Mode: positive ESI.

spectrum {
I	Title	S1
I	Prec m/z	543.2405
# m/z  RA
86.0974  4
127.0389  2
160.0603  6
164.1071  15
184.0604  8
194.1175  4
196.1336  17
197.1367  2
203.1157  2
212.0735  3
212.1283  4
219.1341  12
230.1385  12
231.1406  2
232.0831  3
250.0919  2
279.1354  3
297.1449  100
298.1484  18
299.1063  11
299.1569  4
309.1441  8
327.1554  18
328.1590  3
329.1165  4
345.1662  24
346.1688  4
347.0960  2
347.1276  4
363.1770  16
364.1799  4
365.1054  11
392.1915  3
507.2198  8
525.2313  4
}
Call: Tentative composition C21H39N2O14+. RT 0.3 min.
Fragment ions: 86.0974 = C5H12N+ | 160.0603 = C6H10NO4+ | 164.1071 = C10H14NO+ | 184.0604 = C8H10NO4+ | 196.1336 = C11H18NO2+ | 212.1283 = C11H18NO3+ | 219.1341 = C9H19N2O4+ | 230.1385 = C11H20NO4+ | 297.1449 = C14H21N2O5+ | 299.1063 = C9H19N2O9+ | 329.1165 = C10H21N2O10+ | 347.1276 = C10H23N2O11+ | 363.1770 = C15H27N2O8+ | 507.2198 = C21H35N2O12+ | 525.2313 = C21H37N2O13+

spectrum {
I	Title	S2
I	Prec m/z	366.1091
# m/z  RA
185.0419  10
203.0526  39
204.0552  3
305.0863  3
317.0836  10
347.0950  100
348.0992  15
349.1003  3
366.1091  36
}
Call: Ranked ion formulas (unconfirmed): C16H20N3O5S+, score 0.11. RT 0.3 min.

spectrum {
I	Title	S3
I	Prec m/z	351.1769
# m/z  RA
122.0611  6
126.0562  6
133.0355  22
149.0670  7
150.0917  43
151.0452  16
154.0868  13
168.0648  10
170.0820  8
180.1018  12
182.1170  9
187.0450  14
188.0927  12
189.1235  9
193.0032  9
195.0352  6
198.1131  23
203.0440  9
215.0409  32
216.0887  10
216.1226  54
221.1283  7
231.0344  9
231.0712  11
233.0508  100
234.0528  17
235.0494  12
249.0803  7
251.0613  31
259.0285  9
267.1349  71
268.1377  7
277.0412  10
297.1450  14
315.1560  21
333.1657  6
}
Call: Likely formula C14H26N2O8 ([M+H]+, ion C14H27N2O8+). A better scan would help confirm this. RT 0.4 min.
Fragment ions: 122.0611 = C7H8NO+ | 126.0562 = C6H8NO2+ | 150.0917 = C9H12NO+ | 154.0868 = C8H12NO2+ | 168.0648 = C8H10NO3+ | 170.0820 = C8H12NO3+ | 180.1018 = C10H14NO2+ | 182.1170 = C10H16NO2+ | 187.0450 = C4H11O8+ | 188.0927 = C8H14NO4+ | 189.1235 = C8H17N2O3+ | 198.1131 = C10H16NO3+ | 216.0887 = C9H14NO5+ | 216.1226 = C10H18NO4+ | 221.1283 = C12H17N2O2+ | 267.1349 = C13H19N2O4+ | 297.1450 = C14H21N2O5+ | 315.1560 = C14H23N2O6+ | 333.1657 = C14H25N2O7+

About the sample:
Organism: Homo sapiens
Mass spectrometer: maXis
Preparation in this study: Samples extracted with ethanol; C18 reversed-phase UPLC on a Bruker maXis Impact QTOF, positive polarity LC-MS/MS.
Clinical group: healthy late preterm infant
Material: feces
Method: C18 RP-UPLC maXis Impact positive mode
Tags: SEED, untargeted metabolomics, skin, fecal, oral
